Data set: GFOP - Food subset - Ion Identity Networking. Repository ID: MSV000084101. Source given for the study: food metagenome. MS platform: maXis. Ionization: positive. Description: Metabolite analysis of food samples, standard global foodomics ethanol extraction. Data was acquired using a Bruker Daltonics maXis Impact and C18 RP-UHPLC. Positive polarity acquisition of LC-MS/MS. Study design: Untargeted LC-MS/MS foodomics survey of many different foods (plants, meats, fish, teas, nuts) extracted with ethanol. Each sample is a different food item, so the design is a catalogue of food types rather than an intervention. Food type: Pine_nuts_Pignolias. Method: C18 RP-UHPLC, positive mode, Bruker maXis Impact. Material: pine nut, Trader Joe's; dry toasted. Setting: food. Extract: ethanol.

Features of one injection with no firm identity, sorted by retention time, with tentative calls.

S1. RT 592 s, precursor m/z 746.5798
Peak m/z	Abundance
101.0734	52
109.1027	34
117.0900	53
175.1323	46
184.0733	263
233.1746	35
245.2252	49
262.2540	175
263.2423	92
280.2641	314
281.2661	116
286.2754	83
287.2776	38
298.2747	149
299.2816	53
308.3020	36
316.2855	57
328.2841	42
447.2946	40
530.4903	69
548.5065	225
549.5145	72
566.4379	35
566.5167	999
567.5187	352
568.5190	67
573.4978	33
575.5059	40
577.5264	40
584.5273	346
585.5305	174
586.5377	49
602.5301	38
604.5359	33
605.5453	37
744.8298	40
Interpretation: Tentatively the lipid HexCer 35:1;O4 (C41H79NO10, [M+H]+).
Peak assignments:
184.0733 = C9H12O4+•
262.2540 = C18H32N+
280.2641 = C18H34NO+
286.2754 = C17H36NO2+
298.2747 = C18H36NO2+
316.2855 = C18H38NO3+
328.2841 = C19H38NO3+
548.5065 = C35H66NO3+ loss of C6H14O7
566.5167 = C35H68NO4+ loss of C6H12O6
584.5273 = C35H70NO5+ loss of C6H10O5

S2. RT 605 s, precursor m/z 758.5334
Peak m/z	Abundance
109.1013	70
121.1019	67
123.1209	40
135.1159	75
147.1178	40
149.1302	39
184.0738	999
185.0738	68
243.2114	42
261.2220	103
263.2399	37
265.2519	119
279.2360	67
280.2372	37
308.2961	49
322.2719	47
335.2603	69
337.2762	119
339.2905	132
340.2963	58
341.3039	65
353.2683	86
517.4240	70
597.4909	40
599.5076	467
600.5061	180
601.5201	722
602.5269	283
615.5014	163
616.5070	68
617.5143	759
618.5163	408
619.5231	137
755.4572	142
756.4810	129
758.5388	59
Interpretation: Best ion formula, uncertain: C41H77NO9P+. Class: Glycerophospholipids.
Peak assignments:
109.1013 = C8H13+
121.1019 = C9H13+
184.0738 = C5H15NO4P+
243.2114 = C18H27+
261.2220 = C18H29O+
308.2961 = C20H38NO+
335.2603 = C21H35O3+
339.2905 = C21H39O3+
353.2683 = C21H37O4+
599.5076 = C39H67O4+ loss of C2H10NO5P
601.5201 = C39H69O4+ loss of C2H8NO5P
602.5269 = C35H73NO4P+ loss of C6H4O5
615.5014 = C39H67O5+ loss of C2H10NO4P
617.5143 = C39H69O5+ loss of C2H8NO4P
618.5163 = C39H71O3P+•
619.5231 = C39H72O3P+ loss of C2H5NO6
758.5388 = C41H77NO9P+ (precursor)

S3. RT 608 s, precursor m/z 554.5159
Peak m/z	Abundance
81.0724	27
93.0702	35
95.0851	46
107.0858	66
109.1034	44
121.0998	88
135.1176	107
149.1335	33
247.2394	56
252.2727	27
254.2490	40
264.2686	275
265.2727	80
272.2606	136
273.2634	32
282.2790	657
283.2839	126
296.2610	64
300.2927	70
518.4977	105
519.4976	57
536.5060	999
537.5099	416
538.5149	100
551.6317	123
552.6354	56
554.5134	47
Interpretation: Best ion formula, uncertain: C34H68NO4+. The call may need more than this one scan.
Peak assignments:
95.0851 = C7H11+
107.0858 = C8H11+
135.1176 = C10H15+
254.2490 = C16H32NO+
264.2686 = C18H34N+
282.2790 = C18H36NO+
536.5060 = C34H66NO3+ loss of H2O
554.5134 = C34H68NO4+ (precursor)

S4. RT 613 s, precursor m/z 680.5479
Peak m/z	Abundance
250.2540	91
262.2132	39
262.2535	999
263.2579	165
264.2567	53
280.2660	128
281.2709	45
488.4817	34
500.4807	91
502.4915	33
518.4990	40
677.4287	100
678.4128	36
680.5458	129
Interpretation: Likely formula C40H75NO8 ([M+H-H2O]+, ion C40H74NO7+). This scan alone may not settle the call.
Peak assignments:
250.2540 = C17H32N+
262.2535 = C18H32N+
680.5458 = C40H74NO7+ (precursor)

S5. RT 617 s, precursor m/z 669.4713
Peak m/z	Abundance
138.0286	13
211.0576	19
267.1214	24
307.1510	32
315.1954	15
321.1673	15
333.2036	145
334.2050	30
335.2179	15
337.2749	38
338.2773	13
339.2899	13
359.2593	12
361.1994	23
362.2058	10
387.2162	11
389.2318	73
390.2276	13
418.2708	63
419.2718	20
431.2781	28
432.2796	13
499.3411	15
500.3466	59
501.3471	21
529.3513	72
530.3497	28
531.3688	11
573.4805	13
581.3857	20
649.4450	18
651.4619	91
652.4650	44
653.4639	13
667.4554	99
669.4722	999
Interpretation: Losses from the precursor: H2O to 651.4619. No formula scored well. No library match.

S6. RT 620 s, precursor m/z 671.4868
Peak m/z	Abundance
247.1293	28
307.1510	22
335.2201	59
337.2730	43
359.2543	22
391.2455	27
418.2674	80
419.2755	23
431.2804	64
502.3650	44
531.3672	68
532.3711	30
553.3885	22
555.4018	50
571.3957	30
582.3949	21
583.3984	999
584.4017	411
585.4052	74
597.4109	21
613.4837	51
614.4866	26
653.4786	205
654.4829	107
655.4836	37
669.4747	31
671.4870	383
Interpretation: Best ion formula, uncertain: C39H68NaO7+.
Peak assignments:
335.2201 = C18H32NaO4+
337.2730 = C19H38NaO3+
431.2804 = C26H39O5+
555.4018 = C33H56NaO5+ loss of C6H12O2
583.3984 = C34H56NaO6+ loss of C5H12O
653.4786 = C39H66NaO6+ loss of H2O
654.4829 = C39H67NaO6+•
671.4870 = C39H68NaO7+ (precursor)

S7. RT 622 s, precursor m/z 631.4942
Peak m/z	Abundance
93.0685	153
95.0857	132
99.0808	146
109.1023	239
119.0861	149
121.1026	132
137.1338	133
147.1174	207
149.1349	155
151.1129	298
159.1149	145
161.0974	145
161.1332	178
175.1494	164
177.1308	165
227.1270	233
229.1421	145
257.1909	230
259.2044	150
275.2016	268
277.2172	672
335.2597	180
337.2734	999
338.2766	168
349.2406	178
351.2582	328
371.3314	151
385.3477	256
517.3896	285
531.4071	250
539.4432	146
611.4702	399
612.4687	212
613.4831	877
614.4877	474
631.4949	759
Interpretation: Best ion formula, uncertain: C39H67O6+.
Peak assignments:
95.0857 = C7H11+
99.0808 = C6H11O+
109.1023 = C8H13+
119.0861 = C9H11+
137.1338 = C10H17+
147.1174 = C11H15+
151.1129 = C10H15O+
161.0974 = C11H13O+
161.1332 = C12H17+
175.1494 = C13H19+
257.1909 = C18H25O+
275.2016 = C18H27O2+
277.2172 = C18H29O2+
335.2597 = C21H35O3+
337.2734 = C21H37O3+
371.3314 = C26H43O+
385.3477 = C27H45O+
517.3896 = C32H53O5+ loss of C7H14O
531.4071 = C33H55O5+ loss of C6H12O
613.4831 = C39H65O5+ loss of H2O
631.4949 = C39H67O6+ (precursor)

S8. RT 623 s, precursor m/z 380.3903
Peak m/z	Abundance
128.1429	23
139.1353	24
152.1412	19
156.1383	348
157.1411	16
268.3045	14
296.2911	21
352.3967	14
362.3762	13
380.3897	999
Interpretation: The ion is C25H50NO+. This scan alone may not settle the call.
Peak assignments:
128.1429 = C8H18N+
156.1383 = C9H18NO+
380.3897 = C25H50NO+ (precursor)

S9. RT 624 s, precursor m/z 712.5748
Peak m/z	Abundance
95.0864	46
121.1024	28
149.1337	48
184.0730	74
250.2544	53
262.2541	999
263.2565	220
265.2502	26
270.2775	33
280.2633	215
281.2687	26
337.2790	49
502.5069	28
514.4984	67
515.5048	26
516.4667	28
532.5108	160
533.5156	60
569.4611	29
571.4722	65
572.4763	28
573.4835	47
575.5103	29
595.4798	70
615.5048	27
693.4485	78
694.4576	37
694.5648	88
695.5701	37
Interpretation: Tentatively the lipid HexCer 35:2;O2 (C41H77NO8, [M+H]+).
Peak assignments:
95.0864 = C7H11+
149.1337 = C11H17+
250.2544 = C17H32N+
262.2541 = C18H32N+
280.2633 = C18H34NO+
514.4984 = C35H64NO+ loss of C6H14O7
532.5108 = C35H66NO2+ loss of C6H12O6
694.5648 = C41H76NO7+ loss of H2O

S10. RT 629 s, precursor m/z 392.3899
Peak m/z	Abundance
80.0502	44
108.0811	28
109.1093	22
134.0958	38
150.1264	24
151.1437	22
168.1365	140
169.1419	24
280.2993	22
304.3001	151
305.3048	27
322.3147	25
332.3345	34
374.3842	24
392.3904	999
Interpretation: Low-mass fragments fit 108.0811 C7H10N+, 80.0502 C5H6N+. No formula scored well. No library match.

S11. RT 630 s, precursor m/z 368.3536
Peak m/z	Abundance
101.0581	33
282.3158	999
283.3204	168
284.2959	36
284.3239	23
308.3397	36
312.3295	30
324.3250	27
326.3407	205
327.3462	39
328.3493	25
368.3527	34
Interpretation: Best ion formula, uncertain: C23H46NO2+. This scan alone may not settle the call.
Peak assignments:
282.3158 = C19H40N+ loss of C4H6O2
368.3527 = C23H46NO2+ (precursor)

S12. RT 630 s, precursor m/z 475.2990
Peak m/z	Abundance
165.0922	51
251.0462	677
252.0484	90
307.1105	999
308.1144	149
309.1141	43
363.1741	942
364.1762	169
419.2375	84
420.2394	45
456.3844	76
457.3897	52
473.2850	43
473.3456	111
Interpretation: Likely formula C28H43O4P ([M+H]+, ion C28H44O4P+). Class: Organic phosphoric acids and derivatives.
Chance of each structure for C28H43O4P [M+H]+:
bis(2,4-ditert-butylphenyl) hydrogen phosphate, CC(C)(C)c1ccc(OP(=O)(O)Oc2ccc(C(C)(C)C)cc2C(C)(C)C)c(C(C)(C)C)c1 (0.30)
bis(2,6-ditert-butylphenyl) hydrogen phosphate, CC(C)(C)c1cccc(C(C)(C)C)c1OP(=O)(O)Oc1c(C(C)(C)C)cccc1C(C)(C)C (0.07)
CC(C)(C)CC(C)(C)c1ccc(OP(=O)(O)Oc2ccc(C(C)(C)CC(C)(C)C)cc2)cc1 (0.04)
bis(3,5-ditert-butylphenyl) hydrogen phosphate, CC(C)(C)c1cc(OP(=O)(O)Oc2cc(C(C)(C)C)cc(C(C)(C)C)c2)cc(C(C)(C)C)c1 (0.03)
something else (0.56)
Peak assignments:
307.1105 = C16H20O4P+ loss of C12H24
363.1741 = C20H28O4P+ loss of C8H16
419.2375 = C24H36O4P+ loss of C4H8

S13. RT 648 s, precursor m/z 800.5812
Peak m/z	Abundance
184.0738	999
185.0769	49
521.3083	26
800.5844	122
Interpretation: Probably PC 36:3;O, C44H82NO9P, as [M+H]+.
Peak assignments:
184.0738 = C5H15NO4P+
800.5844 = C44H83NO9P+ (precursor)

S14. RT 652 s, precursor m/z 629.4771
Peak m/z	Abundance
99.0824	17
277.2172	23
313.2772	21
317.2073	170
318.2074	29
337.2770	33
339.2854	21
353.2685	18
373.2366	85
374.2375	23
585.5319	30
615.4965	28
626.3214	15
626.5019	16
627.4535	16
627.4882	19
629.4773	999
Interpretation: The ion is C37H66NaO6+. This scan alone may not settle the call.

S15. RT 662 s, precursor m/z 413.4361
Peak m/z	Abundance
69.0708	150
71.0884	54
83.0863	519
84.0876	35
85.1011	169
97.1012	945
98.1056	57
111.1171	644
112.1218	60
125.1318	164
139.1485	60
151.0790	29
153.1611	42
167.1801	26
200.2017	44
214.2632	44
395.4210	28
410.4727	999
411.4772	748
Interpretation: Low-mass fragments fit 139.1485 C10H19+, 111.1171 C8H15+, 97.1012 C7H13+, 85.1011 C6H13+, 83.0863 C6H11+. No formula scored well. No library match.

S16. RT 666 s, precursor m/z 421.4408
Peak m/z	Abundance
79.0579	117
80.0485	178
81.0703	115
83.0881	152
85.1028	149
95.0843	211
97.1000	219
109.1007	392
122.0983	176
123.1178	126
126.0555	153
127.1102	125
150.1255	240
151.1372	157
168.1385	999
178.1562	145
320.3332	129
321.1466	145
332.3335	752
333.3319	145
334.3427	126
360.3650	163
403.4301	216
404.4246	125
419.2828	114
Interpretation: Losses from the precursor: H2O to 403.4301. Low-mass fragments fit 126.0555 C6H8NO2+, 123.1178 C9H15+, 81.0703 C6H9+. No formula scored well. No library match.
